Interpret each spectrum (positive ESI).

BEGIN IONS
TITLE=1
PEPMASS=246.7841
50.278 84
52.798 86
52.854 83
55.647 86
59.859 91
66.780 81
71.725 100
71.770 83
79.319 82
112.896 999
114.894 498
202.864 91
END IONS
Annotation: Likely inorganic or metal-containing ion. This scan alone may not settle the call. (p = 0.78). Elutes at 1351 s. Energy setting: 35.

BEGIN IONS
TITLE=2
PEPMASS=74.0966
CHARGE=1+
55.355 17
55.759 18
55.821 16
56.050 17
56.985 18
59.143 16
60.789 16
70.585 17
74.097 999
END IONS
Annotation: Ion formula probably C4H12N+. This scan alone may not settle the call. Elutes at 1348 s. Energy setting: 35.

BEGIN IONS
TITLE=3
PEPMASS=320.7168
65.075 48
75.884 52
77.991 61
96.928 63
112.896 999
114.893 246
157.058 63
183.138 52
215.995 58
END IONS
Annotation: Likely inorganic or metal-containing ion. This scan alone may not settle the call. (p = 0.78). Elutes at 1352 s. Energy setting: 35.

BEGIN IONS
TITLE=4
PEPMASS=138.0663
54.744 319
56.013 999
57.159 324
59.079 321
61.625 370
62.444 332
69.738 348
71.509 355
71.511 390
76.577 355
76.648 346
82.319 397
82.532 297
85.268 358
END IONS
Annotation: The ion is C6H8N3O+. This scan alone may not settle the call. Much of the strong signal is not assigned to this ion. Elutes at 1350 s. Energy setting: 35.

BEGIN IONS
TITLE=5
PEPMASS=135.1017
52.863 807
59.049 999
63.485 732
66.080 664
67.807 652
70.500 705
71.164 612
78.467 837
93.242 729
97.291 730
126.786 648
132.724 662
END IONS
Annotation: The ion is C6H15O3+. This scan alone may not settle the call. Much of the strong signal is not assigned to this ion. Elutes at 1351 s. Energy setting: 35.

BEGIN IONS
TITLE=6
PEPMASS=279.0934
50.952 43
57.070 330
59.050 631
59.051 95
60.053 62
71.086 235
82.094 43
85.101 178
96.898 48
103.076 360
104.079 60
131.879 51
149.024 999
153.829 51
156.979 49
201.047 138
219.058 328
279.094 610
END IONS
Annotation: Ion formula probably C18H16OP+. The spectrum may be mixed. Elutes at 1350 s. Energy setting: 35.

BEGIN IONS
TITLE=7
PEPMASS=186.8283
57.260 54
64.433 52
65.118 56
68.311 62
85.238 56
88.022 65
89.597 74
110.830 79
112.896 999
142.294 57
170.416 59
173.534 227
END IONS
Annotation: Likely inorganic or metal-containing ion. This scan alone may not settle the call. (p = 0.78). Elutes at 1352 s. Energy setting: 35.

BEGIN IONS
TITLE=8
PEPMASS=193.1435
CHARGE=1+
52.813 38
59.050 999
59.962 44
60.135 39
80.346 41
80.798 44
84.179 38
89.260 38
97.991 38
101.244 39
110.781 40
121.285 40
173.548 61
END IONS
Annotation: The ion is C9H21O4+. (p = 0.97). Elutes at 1348 s. Energy setting: 35.
Peaks:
- 59.050: C3H7O+

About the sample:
Sample origin: Vibrio cholerae
MS platform: Thermo Fusion Orbitrap
Sample metadata: strain: N16961 background; method: hilic pos; material: bacterial cells; genotype: wild type; sample source: Bacterial origin
Dataset: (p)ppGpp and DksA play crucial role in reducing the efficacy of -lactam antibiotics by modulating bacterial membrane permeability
